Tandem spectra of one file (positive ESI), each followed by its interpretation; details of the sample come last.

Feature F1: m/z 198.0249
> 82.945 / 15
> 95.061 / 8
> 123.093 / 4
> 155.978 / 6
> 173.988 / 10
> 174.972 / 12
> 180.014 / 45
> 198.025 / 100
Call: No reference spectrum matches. No formula scored well. Losses from the precursor: H2O to 180.014, C3H6 to 155.978. RT 34 s.

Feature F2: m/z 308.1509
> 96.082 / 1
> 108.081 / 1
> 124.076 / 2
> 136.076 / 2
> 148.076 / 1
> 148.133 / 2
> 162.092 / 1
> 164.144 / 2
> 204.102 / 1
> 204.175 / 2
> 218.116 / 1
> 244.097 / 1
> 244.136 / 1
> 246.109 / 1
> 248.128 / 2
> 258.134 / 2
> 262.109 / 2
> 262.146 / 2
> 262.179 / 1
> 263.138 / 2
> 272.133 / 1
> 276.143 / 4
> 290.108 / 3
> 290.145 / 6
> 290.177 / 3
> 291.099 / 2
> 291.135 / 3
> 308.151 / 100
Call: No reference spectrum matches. No formula scored well. Losses from the precursor: CH2O2 to 262.146, C2H6O to 262.109, CH2O2 + H2O to 244.136. By mass alone: 164.144 C11H18N+, 148.133 C7H18NO2+, 136.076 C8H10NO+, 124.076 C7H10NO+, 108.081 C7H10N+, 96.082 C6H10N+. RT 37 s.

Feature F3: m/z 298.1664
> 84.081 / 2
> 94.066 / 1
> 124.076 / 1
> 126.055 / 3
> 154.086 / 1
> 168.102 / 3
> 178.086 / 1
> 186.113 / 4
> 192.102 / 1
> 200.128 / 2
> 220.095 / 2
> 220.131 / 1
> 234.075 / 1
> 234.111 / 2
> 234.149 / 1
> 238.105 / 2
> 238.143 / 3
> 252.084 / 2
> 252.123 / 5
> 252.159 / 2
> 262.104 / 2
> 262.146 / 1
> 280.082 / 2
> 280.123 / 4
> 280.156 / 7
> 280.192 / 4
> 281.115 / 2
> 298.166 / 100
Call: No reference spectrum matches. No formula scored well. Losses from the precursor: 2 H2O to 262.146. By mass alone: 126.055 C6H8NO2+, 124.076 C7H10NO+, 94.066 C6H8N+, 84.081 C5H10N+. RT 37 s.

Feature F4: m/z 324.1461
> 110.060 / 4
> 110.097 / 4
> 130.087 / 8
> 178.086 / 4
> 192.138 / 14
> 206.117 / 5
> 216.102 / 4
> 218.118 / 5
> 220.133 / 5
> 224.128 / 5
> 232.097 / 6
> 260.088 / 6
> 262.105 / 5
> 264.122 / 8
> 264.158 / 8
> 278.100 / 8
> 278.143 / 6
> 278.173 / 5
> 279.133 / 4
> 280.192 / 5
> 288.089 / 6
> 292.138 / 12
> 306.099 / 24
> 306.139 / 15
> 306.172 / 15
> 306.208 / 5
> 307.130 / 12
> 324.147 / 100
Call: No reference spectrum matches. No formula scored well. By mass alone: 130.087 C6H12NO2+, 110.097 C7H12N+, 110.060 C6H8NO+. RT 38 s.

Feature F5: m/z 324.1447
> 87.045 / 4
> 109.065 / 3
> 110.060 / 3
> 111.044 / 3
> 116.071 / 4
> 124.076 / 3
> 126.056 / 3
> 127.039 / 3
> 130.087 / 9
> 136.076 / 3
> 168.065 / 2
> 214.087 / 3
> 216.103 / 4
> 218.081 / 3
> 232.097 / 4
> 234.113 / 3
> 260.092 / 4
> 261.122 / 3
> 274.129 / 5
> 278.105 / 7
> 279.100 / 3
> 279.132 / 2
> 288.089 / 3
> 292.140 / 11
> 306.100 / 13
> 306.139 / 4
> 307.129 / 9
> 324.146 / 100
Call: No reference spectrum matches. No formula scored well. Losses from the precursor: C2H6O to 278.105. By mass alone: 130.087 C6H12NO2+, 127.039 C6H7O3+, 126.056 C6H8NO2+, 124.076 C7H10NO+, 116.071 C5H10NO2+, 111.044 C6H7O2+, 110.060 C6H8NO+, 87.045 C4H7O2+. RT 59 s.

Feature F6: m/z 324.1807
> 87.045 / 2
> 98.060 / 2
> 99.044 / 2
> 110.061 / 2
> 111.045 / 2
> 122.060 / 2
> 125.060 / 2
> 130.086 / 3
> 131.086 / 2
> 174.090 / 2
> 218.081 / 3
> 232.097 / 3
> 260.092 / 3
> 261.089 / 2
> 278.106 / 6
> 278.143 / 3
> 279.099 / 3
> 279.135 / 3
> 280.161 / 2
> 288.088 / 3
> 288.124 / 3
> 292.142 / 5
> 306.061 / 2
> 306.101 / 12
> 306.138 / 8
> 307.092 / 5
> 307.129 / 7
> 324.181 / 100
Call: Tentative composition C17H26NO5+. This scan alone may not settle the call. RT 64 s.

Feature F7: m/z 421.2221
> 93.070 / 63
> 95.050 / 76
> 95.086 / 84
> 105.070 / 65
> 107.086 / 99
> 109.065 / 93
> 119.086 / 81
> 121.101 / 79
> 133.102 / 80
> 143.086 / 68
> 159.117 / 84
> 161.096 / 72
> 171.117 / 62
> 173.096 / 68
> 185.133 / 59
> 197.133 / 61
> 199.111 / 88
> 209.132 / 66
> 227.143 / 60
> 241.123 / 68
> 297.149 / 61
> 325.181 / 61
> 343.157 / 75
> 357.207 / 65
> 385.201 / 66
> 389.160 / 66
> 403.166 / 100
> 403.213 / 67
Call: Assigned ions: 159.117 C12H15+, 109.065 C7H9O+, 107.086 C8H11+, 95.086 C7H11+. Tentative composition C23H33O7+. Estimated probability 0.59. RT 479 s.

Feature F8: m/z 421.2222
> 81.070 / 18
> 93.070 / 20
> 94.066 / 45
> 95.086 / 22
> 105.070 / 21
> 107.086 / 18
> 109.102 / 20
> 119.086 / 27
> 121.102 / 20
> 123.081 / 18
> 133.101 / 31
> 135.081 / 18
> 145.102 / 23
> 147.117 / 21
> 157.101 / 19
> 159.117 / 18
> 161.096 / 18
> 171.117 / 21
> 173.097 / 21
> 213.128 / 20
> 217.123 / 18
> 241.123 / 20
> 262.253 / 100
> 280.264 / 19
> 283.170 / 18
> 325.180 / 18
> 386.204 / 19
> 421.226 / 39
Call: Ion formula C23H33O7+; adduct and structure open. This ion alone may not settle the call. Estimated probability 0.96. RT 521 s.

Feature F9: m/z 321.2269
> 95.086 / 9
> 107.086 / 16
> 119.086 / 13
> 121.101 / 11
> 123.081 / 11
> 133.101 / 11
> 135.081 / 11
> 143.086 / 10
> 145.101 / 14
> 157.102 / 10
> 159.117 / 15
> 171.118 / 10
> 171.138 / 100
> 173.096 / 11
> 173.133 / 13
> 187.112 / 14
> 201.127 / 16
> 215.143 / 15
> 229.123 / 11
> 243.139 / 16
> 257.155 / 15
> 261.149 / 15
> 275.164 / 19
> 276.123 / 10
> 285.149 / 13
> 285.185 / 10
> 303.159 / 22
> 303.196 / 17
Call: Peaks explained: 171.138 C10H19O2+, 159.117 C12H15+, 145.101 C11H13+, 107.086 C8H11+. Tentative composition C16H33O6+. Estimated probability 0.59. RT 526 s.

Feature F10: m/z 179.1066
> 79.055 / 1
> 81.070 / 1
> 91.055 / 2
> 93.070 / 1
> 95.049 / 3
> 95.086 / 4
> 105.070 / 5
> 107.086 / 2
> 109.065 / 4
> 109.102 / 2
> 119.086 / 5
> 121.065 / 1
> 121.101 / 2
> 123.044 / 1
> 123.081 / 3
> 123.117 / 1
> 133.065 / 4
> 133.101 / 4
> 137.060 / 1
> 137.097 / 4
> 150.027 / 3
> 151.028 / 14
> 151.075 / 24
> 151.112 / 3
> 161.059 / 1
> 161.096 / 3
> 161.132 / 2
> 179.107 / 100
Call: Fragment formulas: 151.075 C9H11O2+, 105.070 C8H9+. Ion C11H15O2+, likely [M+H]+ of C11H14O2; structure open. Estimated probability 0.85. RT 546 s.

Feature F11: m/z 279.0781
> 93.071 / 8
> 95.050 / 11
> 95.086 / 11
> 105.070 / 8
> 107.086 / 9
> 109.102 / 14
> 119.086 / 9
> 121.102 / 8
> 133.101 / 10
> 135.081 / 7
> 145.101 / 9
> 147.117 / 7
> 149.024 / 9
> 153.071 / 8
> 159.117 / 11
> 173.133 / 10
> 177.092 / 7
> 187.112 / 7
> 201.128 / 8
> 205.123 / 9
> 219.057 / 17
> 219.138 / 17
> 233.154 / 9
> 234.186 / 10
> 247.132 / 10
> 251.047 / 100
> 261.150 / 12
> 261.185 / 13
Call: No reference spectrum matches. Ranked ion formulas (unconfirmed): C14H16O4P+ (53% of fragment height). Top candidate: [M+H]+ of C14H15O4P. Under C14H16O4P+: fragment formulas: 251.047 C12H12O4P+, 109.102 C8H13+. Losses from the precursor: C2H4 to 251.047, C2H4O2 to 219.057. RT 576 s.

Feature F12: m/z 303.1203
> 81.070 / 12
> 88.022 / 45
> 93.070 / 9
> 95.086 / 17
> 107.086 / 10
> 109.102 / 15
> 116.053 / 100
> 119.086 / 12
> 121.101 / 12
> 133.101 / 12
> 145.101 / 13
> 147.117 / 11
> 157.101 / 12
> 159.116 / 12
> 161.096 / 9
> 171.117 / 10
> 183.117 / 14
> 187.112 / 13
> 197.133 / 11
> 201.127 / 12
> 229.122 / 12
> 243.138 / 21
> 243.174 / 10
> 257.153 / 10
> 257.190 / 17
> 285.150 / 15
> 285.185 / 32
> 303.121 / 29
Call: Ion formula C15H20NaO5+; adduct and structure open. This scan alone may not settle the call. RT 587 s.

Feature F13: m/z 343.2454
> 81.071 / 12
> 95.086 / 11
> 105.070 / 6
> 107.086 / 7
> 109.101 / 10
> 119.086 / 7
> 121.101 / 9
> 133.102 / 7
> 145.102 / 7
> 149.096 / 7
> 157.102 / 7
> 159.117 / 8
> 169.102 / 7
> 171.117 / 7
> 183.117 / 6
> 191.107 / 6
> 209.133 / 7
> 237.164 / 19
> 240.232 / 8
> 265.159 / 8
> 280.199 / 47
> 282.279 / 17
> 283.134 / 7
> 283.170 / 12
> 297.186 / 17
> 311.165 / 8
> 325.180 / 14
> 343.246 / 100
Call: Ion formula C17H36NaO5+; adduct and structure open. This ion alone may not settle the call. RT 602 s.

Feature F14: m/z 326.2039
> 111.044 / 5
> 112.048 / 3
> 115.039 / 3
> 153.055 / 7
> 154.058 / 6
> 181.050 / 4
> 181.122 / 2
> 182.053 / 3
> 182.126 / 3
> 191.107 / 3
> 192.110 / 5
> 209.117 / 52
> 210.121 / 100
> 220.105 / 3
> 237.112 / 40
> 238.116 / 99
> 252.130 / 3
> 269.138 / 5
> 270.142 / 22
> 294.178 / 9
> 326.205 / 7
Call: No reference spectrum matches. No formula scored well. Losses from the precursor: C4H8 to 270.142. RT 606 s.

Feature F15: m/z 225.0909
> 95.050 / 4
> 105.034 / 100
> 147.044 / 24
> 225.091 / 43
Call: Assigned ions: 147.044 C9H7O2+, 105.034 C7H5O+. [M+H]+ of C15H12O2, probably Dibenzoylmethane, O=C(CC(=O)c1ccccc1)c1ccccc1. Estimated probability 0.77. RT 628 s.
Candidates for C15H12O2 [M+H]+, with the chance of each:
Dibenzoylmethane, O=C(CC(=O)c1ccccc1)c1ccccc1: 0.77
not listed: 0.23

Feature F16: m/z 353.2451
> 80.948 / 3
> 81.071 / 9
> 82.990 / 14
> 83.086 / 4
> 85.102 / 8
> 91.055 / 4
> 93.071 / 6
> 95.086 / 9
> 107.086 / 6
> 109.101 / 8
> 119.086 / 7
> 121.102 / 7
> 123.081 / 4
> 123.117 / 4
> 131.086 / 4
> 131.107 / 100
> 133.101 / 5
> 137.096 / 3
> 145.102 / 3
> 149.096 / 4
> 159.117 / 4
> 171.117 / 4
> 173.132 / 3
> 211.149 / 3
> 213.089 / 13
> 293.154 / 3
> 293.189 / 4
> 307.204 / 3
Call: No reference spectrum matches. Ranked ion formulas (unconfirmed): C17H38O5P+ (95% of fragment height). By mass alone: 131.107 C7H15O2+, 121.102 C9H13+, 119.086 C9H11+, 109.101 C8H13+, 107.086 C8H11+, 95.086 C7H11+, 93.071 C7H9+, 81.071 C6H9+. RT 636 s.

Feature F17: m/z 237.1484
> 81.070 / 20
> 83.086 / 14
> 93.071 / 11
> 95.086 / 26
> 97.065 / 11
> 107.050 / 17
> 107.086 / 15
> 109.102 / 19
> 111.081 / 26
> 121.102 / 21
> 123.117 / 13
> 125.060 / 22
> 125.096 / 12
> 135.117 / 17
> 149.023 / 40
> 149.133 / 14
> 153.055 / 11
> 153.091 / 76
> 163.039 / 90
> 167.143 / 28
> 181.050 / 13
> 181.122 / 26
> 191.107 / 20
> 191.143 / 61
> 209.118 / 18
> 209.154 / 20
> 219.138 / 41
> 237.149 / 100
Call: Fragments: 191.143 C13H19O+, 153.091 C9H13O2+. Ion formula C14H21O3+; adduct and structure open. Estimated probability 0.99. RT 639 s.

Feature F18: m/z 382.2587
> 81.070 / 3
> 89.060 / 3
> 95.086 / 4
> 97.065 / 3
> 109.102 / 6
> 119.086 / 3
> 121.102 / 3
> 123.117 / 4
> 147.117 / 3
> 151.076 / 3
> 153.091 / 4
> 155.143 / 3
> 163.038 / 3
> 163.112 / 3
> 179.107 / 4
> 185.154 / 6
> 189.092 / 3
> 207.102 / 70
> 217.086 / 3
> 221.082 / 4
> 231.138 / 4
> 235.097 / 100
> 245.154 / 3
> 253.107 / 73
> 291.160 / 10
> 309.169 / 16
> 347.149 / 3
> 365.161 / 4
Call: Peaks explained: 253.107 C13H17O5+, 207.102 C12H15O3+, 185.154 C11H21O2+, 123.117 C9H15+, 109.102 C8H13+. Ion C21H36NO5+, likely [M+NH4]+ of C21H32O5; structure open. Estimated probability 0.83. RT 645 s.

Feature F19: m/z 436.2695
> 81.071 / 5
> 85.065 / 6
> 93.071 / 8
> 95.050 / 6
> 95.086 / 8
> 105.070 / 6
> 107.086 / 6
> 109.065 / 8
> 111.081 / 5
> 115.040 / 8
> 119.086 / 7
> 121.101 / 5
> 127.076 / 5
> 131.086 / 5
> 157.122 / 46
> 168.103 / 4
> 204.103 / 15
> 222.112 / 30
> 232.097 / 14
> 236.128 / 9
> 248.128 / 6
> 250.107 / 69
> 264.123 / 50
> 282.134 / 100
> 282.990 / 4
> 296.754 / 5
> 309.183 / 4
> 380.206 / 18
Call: Fragments: 282.134 C14H20NO5+, 250.107 C13H16NO4+. Tentative composition C24H38NO6+. Estimated probability 0.83. RT 647 s.

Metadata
Source given for the study: environmental samples
Mass spectrometer: Q Exactive
Preparation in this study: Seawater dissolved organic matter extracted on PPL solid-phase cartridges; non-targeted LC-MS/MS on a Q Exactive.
Extract: PPL solid-phase extraction
Material: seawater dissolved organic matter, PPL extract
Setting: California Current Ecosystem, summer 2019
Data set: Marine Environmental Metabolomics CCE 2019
